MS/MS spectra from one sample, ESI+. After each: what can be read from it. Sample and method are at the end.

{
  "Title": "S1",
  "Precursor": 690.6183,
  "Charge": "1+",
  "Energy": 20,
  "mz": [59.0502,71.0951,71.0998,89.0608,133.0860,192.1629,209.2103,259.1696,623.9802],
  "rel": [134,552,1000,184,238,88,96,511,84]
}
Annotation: Ion formula probably C47H80NO2+. This scan alone may not settle the call. Much of the strong signal is not assigned to this ion. It comes off at 118 s.

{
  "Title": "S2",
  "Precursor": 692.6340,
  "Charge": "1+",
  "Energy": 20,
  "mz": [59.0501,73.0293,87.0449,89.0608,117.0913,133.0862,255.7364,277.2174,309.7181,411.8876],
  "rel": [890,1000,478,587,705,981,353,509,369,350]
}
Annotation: Ion formula probably C47H82NO2+. Confidence 0.56. It comes off at 118 s.
Possible structures for C47H78O2 [M+NH4]+ (probability): CCCCCC=CCC=CCC=CCCCCC(=O)OC1CCC2(C)C(=CCC3C2CCC2(C)C(C(C)CCC(CC)C(C)C)CCC32)C1 (6%); CCCCCC=CCC=CCC=CCC=CCCCC(=O)OC1CCC2(C)C(CCC3C2CCC2(C)C(C(C)CCCC(C)C)CCC32)C1 (5%); other (89%)
Peak formulas, by exact mass: m/z 59.0501 C3H7O+; m/z 73.0293 C3H5O2+; m/z 87.0449 C4H7O2+; m/z 117.0913 C6H13O2+; m/z 277.2174 C18H29O2+

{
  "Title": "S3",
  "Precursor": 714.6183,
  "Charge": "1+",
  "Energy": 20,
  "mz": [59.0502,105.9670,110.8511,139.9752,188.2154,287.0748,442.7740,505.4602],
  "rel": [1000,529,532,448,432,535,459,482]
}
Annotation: Ion formula probably C47H81NNaO2+. Another ion of the same compound would help confirm this. Much of the strong signal is not assigned to this ion. It comes off at 117 s.

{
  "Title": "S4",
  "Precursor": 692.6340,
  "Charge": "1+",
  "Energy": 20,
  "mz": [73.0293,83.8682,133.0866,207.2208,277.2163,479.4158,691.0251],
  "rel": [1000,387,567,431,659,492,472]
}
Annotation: Ion formula probably C47H82NO2+. This scan alone may not settle the call. Confidence 0.75. It comes off at 114 s.
Peak formulas, by exact mass: m/z 73.0293 C3H5O2+; m/z 277.2163 C18H29O2+

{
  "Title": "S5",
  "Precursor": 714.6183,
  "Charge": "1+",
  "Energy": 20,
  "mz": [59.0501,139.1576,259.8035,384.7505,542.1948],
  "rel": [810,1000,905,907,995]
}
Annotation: Ion formula probably C47H81NNaO2+. Another ion of the same compound would help confirm this. Much of the strong signal is not assigned to this ion. It comes off at 111 s.

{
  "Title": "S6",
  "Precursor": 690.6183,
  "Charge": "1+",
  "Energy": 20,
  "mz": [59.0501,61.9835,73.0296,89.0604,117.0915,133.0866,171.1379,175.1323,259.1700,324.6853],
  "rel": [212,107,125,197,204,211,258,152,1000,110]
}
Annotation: Likely formula C47H76O2 ([M+NH4]+, ion C47H80NO2+). Confidence 0.72. It comes off at 120 s.
Possible structures for C47H76O2 [M+NH4]+ (probability): CCC=CCC=CCC=CCC=CCCCCCC(=O)OC1CCC2(C)C(=CCC3C2CCC2(C)C(C(C)CCC(C)C(C)C)CCC32)C1 (36%); SE 29:1/18:4, CCC=CCC=CCC=CCC=CCCCCC(=O)OC1CCC2(C)C(=CCC3C2CCC2(C)C(C(C)CCC(CC)C(C)C)CCC32)C1 (13%); other (51%)
Peak formulas, by exact mass: m/z 59.0501 C3H7O+; m/z 73.0296 C3H5O2+; m/z 117.0915 C6H13O2+; m/z 171.1379 C10H19O2+; m/z 259.1700 C17H23O2+

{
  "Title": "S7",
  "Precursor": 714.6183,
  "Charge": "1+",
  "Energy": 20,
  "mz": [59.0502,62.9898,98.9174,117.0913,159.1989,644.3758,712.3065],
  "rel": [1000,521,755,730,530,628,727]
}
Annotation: Ion formula probably C47H81NNaO2+. Another ion of the same compound would help confirm this. Much of the strong signal is not assigned to this ion. It comes off at 115 s.

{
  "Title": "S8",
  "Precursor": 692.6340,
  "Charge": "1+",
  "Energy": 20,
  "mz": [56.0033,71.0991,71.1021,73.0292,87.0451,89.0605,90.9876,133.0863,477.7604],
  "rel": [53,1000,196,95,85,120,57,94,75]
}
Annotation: Ion formula probably C47H82NO2+. This scan alone may not settle the call. Much of the strong signal is not assigned to this ion. It comes off at 116 s.

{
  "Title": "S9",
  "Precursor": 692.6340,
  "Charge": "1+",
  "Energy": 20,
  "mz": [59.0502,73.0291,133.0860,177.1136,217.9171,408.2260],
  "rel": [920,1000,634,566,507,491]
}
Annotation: Ion formula probably C47H82NO2+. This scan alone may not settle the call. Confidence 0.75. It comes off at 112 s.
Peak formulas, by exact mass: m/z 59.0502 C3H7O+; m/z 73.0291 C3H5O2+

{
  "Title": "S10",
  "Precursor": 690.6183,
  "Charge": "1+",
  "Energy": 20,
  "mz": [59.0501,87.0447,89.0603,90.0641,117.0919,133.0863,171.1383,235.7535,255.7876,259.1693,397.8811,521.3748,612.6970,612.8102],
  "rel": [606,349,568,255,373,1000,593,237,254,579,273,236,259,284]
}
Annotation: Ion formula probably C47H80NO2+. Confidence 0.64. It comes off at 112 s.
Possible structures for C47H76O2 [M+NH4]+ (probability): CCC=CCC=CCC=CCC=CCCCCCC(=O)OC1CCC2(C)C(=CCC3C2CCC2(C)C(C(C)CCC(C)C(C)C)CCC32)C1 (30%); SE 29:1/18:4, CCC=CCC=CCC=CCC=CCCCCC(=O)OC1CCC2(C)C(=CCC3C2CCC2(C)C(C(C)CCC(CC)C(C)C)CCC32)C1 (11%); other (59%)
Peak formulas, by exact mass: m/z 59.0501 C3H7O+; m/z 87.0447 C4H7O2+; m/z 117.0919 C6H13O2+; m/z 171.1383 C10H19O2+; m/z 259.1693 C17H23O2+

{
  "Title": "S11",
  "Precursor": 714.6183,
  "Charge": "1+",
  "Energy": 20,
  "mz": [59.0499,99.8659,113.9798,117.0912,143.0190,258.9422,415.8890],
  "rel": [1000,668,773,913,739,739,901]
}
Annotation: Ion formula probably C47H81NNaO2+. Another ion of the same compound would help confirm this. Much of the strong signal is not assigned to this ion. It comes off at 113 s.

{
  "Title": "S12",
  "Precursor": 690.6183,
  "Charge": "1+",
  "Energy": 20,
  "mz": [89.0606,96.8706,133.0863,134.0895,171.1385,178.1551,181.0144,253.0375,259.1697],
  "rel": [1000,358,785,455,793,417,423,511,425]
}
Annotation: Ion formula probably C47H80NO2+. This scan alone may not settle the call. It comes off at 110 s.

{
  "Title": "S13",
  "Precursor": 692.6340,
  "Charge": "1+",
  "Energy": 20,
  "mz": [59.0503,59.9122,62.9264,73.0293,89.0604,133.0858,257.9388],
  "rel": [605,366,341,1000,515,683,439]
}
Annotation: Ion formula probably C47H82NO2+. Confidence 0.64. It comes off at 120 s.
Possible structures for C47H78O2 [M+NH4]+ (probability): CCCCCC=CCC=CCC=CCC=CCCCC(=O)OC1CCC2(C)C(CCC3C2CCC2(C)C(C(C)CCCC(C)C)CCC32)C1 (9%); CCC=CCC=CCC=CCCCCCCCCC(=O)OC1CCC2(C)C(=CCC3C2CCC2(C)C(C(C)CCC(C)C(C)C)CCC32)C1 (7%); CCCCCC=CCC=CCC=CCCCCC(=O)OC1CCC2(C)C(=CCC3C2CCC2(C)C(C(C)CCC(CC)C(C)C)CCC32)C1 (5%); other (79%)
Peak formulas, by exact mass: m/z 59.0503 C3H7O+; m/z 73.0293 C3H5O2+

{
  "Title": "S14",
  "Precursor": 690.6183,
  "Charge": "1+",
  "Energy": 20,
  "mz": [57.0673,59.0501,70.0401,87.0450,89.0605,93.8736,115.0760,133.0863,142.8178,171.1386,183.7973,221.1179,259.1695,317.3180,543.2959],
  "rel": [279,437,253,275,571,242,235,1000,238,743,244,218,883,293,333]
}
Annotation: Ion formula probably C47H80NO2+. Confidence 0.64. It comes off at 116 s.
Peak formulas, by exact mass: m/z 59.0501 C3H7O+; m/z 87.0450 C4H7O2+; m/z 115.0760 C6H11O2+; m/z 171.1386 C10H19O2+; m/z 259.1695 C17H23O2+; m/z 317.3180 C23H41+

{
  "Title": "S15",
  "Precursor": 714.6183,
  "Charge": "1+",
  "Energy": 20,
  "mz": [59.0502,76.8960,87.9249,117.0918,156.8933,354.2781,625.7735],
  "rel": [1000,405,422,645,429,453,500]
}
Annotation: Ion formula probably C47H81NNaO2+. Another ion of the same compound would help confirm this. Confidence 0.73. It comes off at 119 s.
Peak formulas, by exact mass: m/z 59.0502 C3H7O+; m/z 117.0918 C6H13O2+

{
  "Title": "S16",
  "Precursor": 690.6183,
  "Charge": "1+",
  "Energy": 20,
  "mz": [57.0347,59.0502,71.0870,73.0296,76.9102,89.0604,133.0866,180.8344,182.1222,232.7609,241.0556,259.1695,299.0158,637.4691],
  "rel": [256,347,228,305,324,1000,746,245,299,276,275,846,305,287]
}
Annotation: Ion formula probably C47H80NO2+. This scan alone may not settle the call. Confidence 0.73. It comes off at 114 s.
Possible structures for C47H76O2 [M+NH4]+ (probability): CCC=CCC=CCC=CCC=CCCCCCC(=O)OC1CCC2(C)C(=CCC3C2CCC2(C)C(C(C)CCC(C)C(C)C)CCC32)C1 (23%); SE 29:1/18:4, CCC=CCC=CCC=CCC=CCCCCC(=O)OC1CCC2(C)C(=CCC3C2CCC2(C)C(C(C)CCC(CC)C(C)C)CCC32)C1 (8%); other (69%)
Peak formulas, by exact mass: m/z 57.0347 C3H5O+; m/z 59.0502 C3H7O+; m/z 71.0870 C5H11+; m/z 73.0296 C3H5O2+; m/z 259.1695 C17H23O2+

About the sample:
Organism or sample type: Homo sapiens
Instrument: Thermo Q Exactive Plus Orbitrap
Material: adipose tissue
Clinical group: obese
Run details: depot location: Visceral
Title: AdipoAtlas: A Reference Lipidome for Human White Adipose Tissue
